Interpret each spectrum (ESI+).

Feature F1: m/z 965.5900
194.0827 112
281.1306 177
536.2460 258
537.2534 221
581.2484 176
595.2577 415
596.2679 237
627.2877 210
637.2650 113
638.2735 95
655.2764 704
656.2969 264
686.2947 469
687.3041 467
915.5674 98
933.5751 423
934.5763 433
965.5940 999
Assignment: Not annotated. It comes off at 6.5 min.

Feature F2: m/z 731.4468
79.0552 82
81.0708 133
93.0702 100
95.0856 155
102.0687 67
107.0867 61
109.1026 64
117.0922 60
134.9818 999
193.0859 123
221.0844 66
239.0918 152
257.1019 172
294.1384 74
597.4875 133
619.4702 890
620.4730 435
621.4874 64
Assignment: Small ions: 117.0922 C6H13O2+, 107.0867 C8H11+, 95.0856 C7H11+, 93.0702 C7H9+, 81.0708 C6H9+, 79.0552 C6H7+. It comes off at 6.5 min.

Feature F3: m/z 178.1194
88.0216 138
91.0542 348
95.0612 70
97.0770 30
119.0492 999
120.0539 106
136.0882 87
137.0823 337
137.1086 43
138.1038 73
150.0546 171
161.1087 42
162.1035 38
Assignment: Unknown. It comes off at 6.5 min.

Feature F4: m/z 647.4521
75.0449 90 C3H7O2+
81.0704 60 C6H9+
95.0860 32 C7H11+
107.0863 26 C8H11+
109.1022 29 C8H13+
149.0598 225 C9H9O2+
165.0566 107
165.1286 29 C11H17O+
175.0400 25 C10H7O3+
193.0493 160 C10H9O4+
211.0632 198
229.0707 289 C10H13O6+
230.0760 34
363.1825 36
475.3132 98
535.3352 87
587.4407 86
647.4482 999 C36H64NaO8+ (precursor)
Assignment: Ion formula probably C36H64NaO8+. This scan alone may not settle the call. It comes off at 6.6 min.

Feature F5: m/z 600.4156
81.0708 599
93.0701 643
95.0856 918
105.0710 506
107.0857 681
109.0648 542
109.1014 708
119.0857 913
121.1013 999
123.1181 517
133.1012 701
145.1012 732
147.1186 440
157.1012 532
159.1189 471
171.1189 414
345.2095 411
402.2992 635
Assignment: Small ions: 157.1012 C12H13+, 145.1012 C11H13+, 133.1012 C10H13+, 121.1013 C9H13+, 119.0857 C9H11+, 109.1014 C8H13+, 107.0857 C8H11+, 105.0710 C8H9+, 95.0856 C7H11+, 93.0701 C7H9+, 81.0708 C6H9+. It comes off at 6.6 min.

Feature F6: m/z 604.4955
75.1000 95
81.0701 129 C6H9+
85.1013 431 C6H13+
93.0700 106 C7H9+
95.0856 180 C7H11+
105.0709 82 C8H9+
107.0867 90 C8H11+
109.1015 95 C8H13+
113.0961 452 C7H13O+
147.1171 95 C11H15+
149.0982 87
165.1275 492 C11H17O+
259.2100 98
277.2159 999 C18H29O2+
278.2191 212
309.2418 658 C19H33O3+
310.2468 147
327.1941 207 C21H27O3+
Assignment: Ion C37H66NO5+, likely [M+NH4]+ of C37H62O5; structure open. It comes off at 6.6 min.

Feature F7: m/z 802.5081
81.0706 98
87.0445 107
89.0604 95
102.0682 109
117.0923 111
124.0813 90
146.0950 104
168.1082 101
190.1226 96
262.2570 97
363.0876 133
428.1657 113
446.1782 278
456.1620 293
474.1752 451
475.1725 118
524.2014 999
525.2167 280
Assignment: Small ions: 89.0604 C4H9O2+, 87.0445 C4H7O2+, 81.0706 C6H9+. It comes off at 6.6 min.

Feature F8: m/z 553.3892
263.1979 44 C15H28NaO2+
313.1801 999 C15H30NaO3S+
314.1831 193
315.1781 39
553.3893 447 C30H58NaO5S+ (precursor)
Assignment: Ion C30H58NaO5S+, likely [M+Na]+ of C30H58O5S; structure open. It comes off at 6.6 min.
Possible structures for C30H58O5S [M+Na]+ (probability): Didodecyl 3,3'-sulphinylbispropionate, CCCCCCCCCCCCOC(=O)CC[S+]([O-])CCC(=O)OCCCCCCCCCCCC, p=0.37 | something else, p=0.63

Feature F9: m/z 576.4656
77.0058 44 C2H5OS+
83.0856 44 C6H11+
85.1013 140 C6H13+
97.1012 106 C7H13+
105.0005 999 C3H5O2S+
106.0042 36
106.9962 32
111.1168 87 C8H15+
123.0110 79 C3H7O3S+
273.1879 53 C15H29O2S+
291.1982 47 C15H31O3S+
345.2095 108
346.2125 31
447.3467 36
531.4075 77 C30H59O5S+ (loss of C2H7N)
532.4107 36
Assignment: Ion C32H66NO5S+, likely [M+NH4]+ of C32H62O5S; structure open. It comes off at 6.6 min.
Possible structures for C32H62O5S [M+NH4]+ (probability): CCCCCCCCCCCCCCOC(=O)CCS(=O)CCC(=O)OCCCCCCCCCCCC (in silico), p=0.19 | something else, p=0.81

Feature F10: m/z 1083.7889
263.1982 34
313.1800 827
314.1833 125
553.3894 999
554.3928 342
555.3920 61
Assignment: The ion is C60H116NaO10S2+. This ion alone may not settle the call. Some main peaks are unassigned, so the spectrum may be mixed. It comes off at 6.6 min.

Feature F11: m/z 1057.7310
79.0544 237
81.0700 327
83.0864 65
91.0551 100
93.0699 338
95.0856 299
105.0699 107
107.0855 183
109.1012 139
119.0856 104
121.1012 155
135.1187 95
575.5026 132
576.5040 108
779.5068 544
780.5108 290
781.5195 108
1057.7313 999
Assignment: Small ions: 121.1012 C9H13+, 119.0856 C9H11+, 109.1012 C8H13+, 107.0855 C8H11+, 105.0699 C8H9+, 95.0856 C7H11+, 93.0699 C7H9+, 91.0551 C7H7+, 83.0864 C6H11+, 81.0700 C6H9+, 79.0544 C6H7+. It comes off at 6.6 min.

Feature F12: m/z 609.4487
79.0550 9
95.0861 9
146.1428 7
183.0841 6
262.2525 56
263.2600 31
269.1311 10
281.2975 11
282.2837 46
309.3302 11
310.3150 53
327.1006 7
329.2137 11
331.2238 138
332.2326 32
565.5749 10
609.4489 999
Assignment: Ion formula probably C37H62NaO5+. It comes off at 6.6 min.

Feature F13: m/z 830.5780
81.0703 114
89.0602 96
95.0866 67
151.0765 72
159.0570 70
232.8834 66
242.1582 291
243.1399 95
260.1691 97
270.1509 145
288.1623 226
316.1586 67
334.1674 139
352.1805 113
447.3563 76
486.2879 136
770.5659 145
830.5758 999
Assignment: Small ions: 151.0765 C9H11O2+, 95.0866 C7H11+, 89.0602 C4H9O2+, 81.0703 C6H9+. It comes off at 6.6 min.

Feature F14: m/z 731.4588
79.0544 79 C6H7+
81.0701 142 C6H9+
83.0865 50 C6H11+
91.0552 45 C7H7+
93.0700 100 C7H9+
95.0855 140 C7H11+
102.0687 64
107.0866 64 C8H11+
117.0922 73 C6H13O2+
121.1025 64
124.0820 49
134.9817 999 CH5NaO4P+
175.1345 46
597.4882 129
598.5013 70
619.4698 673
620.4738 358
621.4844 57 C39H66NaO4+
Assignment: Ion C40H69NaO8P+, likely [M+Na]+ of C40H69O8P; structure open. This scan alone may not settle the call. It comes off at 6.6 min.
Possible structures for C40H69O8P [M+Na]+ (probability): CCC=CCC=CCC=CCCCCCCCC(=O)OC(COC(=O)CCCCCCCC=CCC=CCCCCC)COP(=O)(O)OC, p=0.30 | CCC=CCC=CCC=CCCCCCCCCCC(=O)OC(COC(=O)CCCCCCCC=CCC=CCCC)COP(=O)(O)OC, p=0.08 | CCC=CCC=CCC=CCC=CCCCCCCCCC(=O)OC(COC(=O)CCCCCCCC=CCCCC)COP(=O)(O)OC, p=0.04 | CCC=CCC=CCC=CCCCCCC(=O)OC(COC(=O)CCCCCCCCCC=CCC=CCCCCC)COP(=O)(O)OC, p=0.04 | something else, p=0.54

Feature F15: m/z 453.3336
187.0366 999 C9H8NaO3+
188.0399 109
453.3339 252 C28H46NaO3+ (precursor)
Assignment: Ion formula probably C28H46NaO3+. It comes off at 6.6 min.
Possible structures for C28H46O3 [M+Na]+ (probability): Cc1c(O)cc2c(c1C=O)OC(C)(CCCC(C)CCCC(C)CCCC(C)C)CC2, p=0.11 | Cc1cc(O)c(C=O)c2c1OC(C)(CCCC(C)CCCC(C)CCCC(C)C)CC2, p=0.10 | CC(=O)c1c(O)ccc2c1OC(C)(CCCC(C)CCCC(C)CCCC(C)C)CC2, p=0.06 | CC(=O)c1cc2c(cc1O)OC(C)(CCCC(C)CCCC(C)CCCC(C)C)CC2, p=0.04 | something else, p=0.69

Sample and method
Species: Zea mays with Bacillus subtilis
Mass spectrometer: Q-Exactive
Preparation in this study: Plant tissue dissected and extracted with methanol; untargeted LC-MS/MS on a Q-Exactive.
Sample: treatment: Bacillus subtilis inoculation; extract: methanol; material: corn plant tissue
Project: Corn-Bacillus Interaction V
